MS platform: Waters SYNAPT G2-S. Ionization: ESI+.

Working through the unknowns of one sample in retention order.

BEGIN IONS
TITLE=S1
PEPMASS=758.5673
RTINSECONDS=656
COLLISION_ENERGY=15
86.096 65 C5H12N+
125.001 77 C2H6O4P+
167.981 21
184.073 999 C5H15NO4P+
185.076 57
449.946 20
481.303 25
562.593 22
678.092 23
691.175 21
717.847 26
725.938 29
743.633 26
744.253 33
744.459 29
747.073 29
747.482 25
748.132 24
748.885 26
750.962 23
758.562 281 precursor
758.578 66 precursor
END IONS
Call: Likely formula C42H80NO8P ([M+H]+, ion C42H81NO8P+). Class: Glycerophospholipids. This scan alone may not settle the call. The spectrum may be mixed.

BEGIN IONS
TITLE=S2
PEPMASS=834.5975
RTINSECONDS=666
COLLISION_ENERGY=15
86.098 93
124.999 62 C2H6O4P+
184.074 999 C5H15NO4P+
424.499 37
670.608 33
715.438 60
772.497 40
774.996 35
782.787 35
789.907 33
795.525 49
800.056 57
802.921 35
804.064 60
806.501 64
814.009 36
814.875 43
816.205 38
817.323 56
819.643 40
823.153 65
826.788 38
830.357 34
830.730 40
832.143 32
833.021 39
834.602 320 precursor
END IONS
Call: Likely formula C48H84NO8P ([M+H]+, ion C48H85NO8P+). Class: Glycerophospholipids. The spectrum may be mixed.

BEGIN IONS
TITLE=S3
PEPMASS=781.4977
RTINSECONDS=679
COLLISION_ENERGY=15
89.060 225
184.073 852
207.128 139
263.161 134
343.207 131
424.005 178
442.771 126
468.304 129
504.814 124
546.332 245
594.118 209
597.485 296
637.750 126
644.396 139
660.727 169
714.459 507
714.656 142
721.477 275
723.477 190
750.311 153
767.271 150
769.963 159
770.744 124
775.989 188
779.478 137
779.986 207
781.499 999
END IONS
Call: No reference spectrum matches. No formula scored well. Neutral losses: C2H4O2 to 721.477. The spectrum may be mixed.

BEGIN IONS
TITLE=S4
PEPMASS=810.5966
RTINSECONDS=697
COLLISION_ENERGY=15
86.097 82 C5H12N+
124.999 58 C2H6O4P+
184.073 999 C5H15NO4P+
185.075 71
568.131 34
598.021 20
766.889 26
810.597 307 precursor
END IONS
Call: Lipid PC 38:4 (C46H84NO8P, [M+H]+); chains and positions are not fixed. This scan alone may not settle the call. The spectrum may be mixed.

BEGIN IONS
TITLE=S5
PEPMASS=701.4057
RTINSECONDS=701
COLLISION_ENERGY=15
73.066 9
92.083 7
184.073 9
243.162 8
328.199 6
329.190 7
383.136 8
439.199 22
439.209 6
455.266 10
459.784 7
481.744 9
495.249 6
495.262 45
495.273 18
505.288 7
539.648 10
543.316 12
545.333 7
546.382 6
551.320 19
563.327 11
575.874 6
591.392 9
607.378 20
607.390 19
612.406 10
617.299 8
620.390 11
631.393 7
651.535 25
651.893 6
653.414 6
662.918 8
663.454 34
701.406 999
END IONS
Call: Best ion formula, uncertain: C42H63KO4P+. This ion alone may not settle the call. The spectrum may be mixed.

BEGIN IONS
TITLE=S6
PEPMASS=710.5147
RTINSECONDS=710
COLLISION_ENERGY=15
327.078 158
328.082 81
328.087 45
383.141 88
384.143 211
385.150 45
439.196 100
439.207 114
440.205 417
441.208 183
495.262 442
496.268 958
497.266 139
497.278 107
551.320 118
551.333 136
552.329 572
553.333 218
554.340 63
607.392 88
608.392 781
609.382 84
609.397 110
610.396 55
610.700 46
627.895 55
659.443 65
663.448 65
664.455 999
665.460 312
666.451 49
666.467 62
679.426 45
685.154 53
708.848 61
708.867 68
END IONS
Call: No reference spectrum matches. Tentative formulas, best first: C38H73NNaO9+, score 0.08. The spectrum may be mixed.

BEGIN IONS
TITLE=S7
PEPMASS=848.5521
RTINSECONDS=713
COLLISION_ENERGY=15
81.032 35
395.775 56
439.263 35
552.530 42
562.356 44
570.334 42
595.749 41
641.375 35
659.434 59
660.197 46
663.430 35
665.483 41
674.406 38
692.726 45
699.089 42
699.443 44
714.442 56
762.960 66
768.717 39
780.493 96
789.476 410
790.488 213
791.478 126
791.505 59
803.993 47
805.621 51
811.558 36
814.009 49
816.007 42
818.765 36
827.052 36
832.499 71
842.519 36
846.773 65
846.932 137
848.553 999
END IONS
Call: The ion is C46H84KNO8P+. This ion alone may not settle the call. The spectrum may be mixed.

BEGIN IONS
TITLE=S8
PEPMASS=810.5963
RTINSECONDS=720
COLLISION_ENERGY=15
86.097 129 C5H12N+
125.001 54 C2H6O4P+
184.073 999 C5H15NO4P+
185.077 79
568.679 20
810.597 302 precursor
END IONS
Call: Lipid PC 38:4 (C46H84NO8P, [M+H]+); chains and positions are not fixed. This scan alone may not settle the call. The spectrum may be mixed.

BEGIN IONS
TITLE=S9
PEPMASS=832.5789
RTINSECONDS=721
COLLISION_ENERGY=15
146.980 32
184.073 219
227.183 31
341.302 43
341.311 29
342.311 51
411.925 29
473.806 23
541.320 27
627.525 25
627.535 32
627.631 26
649.511 665
650.517 300
651.517 62
652.523 27
652.597 28
710.441 27
728.029 33
731.891 39
773.498 213
773.515 185 C43H75NaO8P+ (loss of C3H9N)
774.515 183 C43H76NaO8P+•
775.504 31
783.917 26
801.234 32
806.516 37
808.903 23
828.905 26
829.551 23
832.577 999 precursor
END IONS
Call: Likely the lipid PC 38:4 (C46H84NO8P, [M+Na]+). The spectrum may be mixed.

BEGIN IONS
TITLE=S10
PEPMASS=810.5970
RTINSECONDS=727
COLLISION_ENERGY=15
60.082 21
86.097 82 C5H12N+
125.001 20
184.073 999 C5H15NO4P+
185.078 65
537.124 22
799.680 21
801.206 28
808.435 20
810.597 282 precursor
END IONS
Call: Likely formula C46H84NO8P ([M+H]+, ion C46H85NO8P+). Class: Glycerophospholipids. This scan alone may not settle the call. The spectrum may be mixed.

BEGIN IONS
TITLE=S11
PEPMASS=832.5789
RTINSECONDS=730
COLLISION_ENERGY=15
71.075 70
86.100 58
125.001 40
146.980 60
173.149 44
184.073 190
299.168 76
488.965 46
511.819 53
561.129 52
571.993 67
589.860 63
601.719 39
604.779 45
608.372 40
612.973 48
627.531 70
628.524 40
649.513 984
650.518 463
651.528 95
689.965 42
728.506 42
730.988 40
762.493 42
771.496 50
773.506 475 C43H75NaO8P+ (loss of C3H9N)
774.507 280 C42H74NNaO8P+ (loss of C4H10)
776.818 41
814.776 51
815.091 119
816.440 40
832.577 999 precursor
END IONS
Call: Best ion formula, uncertain: C46H84NNaO8P+. Class: Glycerophospholipids. The spectrum may be mixed.

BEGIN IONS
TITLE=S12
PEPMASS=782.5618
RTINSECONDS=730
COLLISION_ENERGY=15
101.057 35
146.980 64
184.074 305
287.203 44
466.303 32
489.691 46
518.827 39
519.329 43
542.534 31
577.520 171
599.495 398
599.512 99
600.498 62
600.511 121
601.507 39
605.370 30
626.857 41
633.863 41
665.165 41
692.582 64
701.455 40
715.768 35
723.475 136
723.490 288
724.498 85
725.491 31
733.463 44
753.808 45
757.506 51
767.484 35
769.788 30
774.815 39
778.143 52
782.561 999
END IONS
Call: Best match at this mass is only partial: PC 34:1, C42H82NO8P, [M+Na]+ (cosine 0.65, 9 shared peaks). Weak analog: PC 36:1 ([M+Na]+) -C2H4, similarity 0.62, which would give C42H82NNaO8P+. No formula scored well. Neutral losses: C3H9N to 723.490. The spectrum may be mixed.

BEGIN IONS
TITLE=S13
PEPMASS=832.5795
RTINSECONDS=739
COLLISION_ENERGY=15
86.098 30 C5H12N+
184.073 159
408.766 27
489.240 41 C25H39NaO6P+
514.999 29
516.568 30
554.678 49
608.364 50
613.377 29
626.392 31
627.527 41
628.539 42 C35H76NNaO4P+
649.513 570
650.517 190
650.536 59
651.514 49
652.529 60
652.593 30
671.924 34
672.823 31
705.291 32
725.456 47
742.969 32
766.474 49
771.054 29
773.502 381
773.950 42
774.506 164
774.521 52
775.504 37
775.517 55
776.228 32
802.495 34
817.763 53
819.033 54
832.579 999 precursor
END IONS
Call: Tentatively the lipid PC 38:4 (C46H84NO8P, [M+Na]+). The spectrum may be mixed.

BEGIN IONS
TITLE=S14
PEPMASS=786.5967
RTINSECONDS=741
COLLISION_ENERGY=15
86.097 79 C5H12N+
124.997 35
125.001 82 C2H6O4P+
184.074 999 C5H15NO4P+
185.077 83
786.602 215 precursor
END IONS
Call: The ion is C44H85NO8P+. Class: Glycerophospholipids. This scan alone may not settle the call. The spectrum may be mixed.

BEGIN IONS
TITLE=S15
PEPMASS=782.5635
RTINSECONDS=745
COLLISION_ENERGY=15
86.094 26
95.086 14
97.102 21 C7H13+
124.999 18
146.982 76 C2H5NaO4P+
184.074 200
185.077 54
387.229 18
415.229 21
467.256 21 C23H41NaO6P+
524.353 14
539.494 13
544.341 15
570.270 16
577.519 218
578.515 85
578.529 19
590.777 18
595.506 22
599.496 357
600.501 124
601.507 35
602.507 13
621.049 13
636.150 15
723.492 385 C39H73NaO8P+ (loss of C3H9N)
723.505 88
724.496 214
725.155 14
725.504 73
728.230 42
729.969 15
740.942 22
762.798 14
772.898 46
782.562 999 precursor
END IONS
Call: Likely formula C42H82NO8P ([M+Na]+, ion C42H82NNaO8P+). Class: Glycerophospholipids.
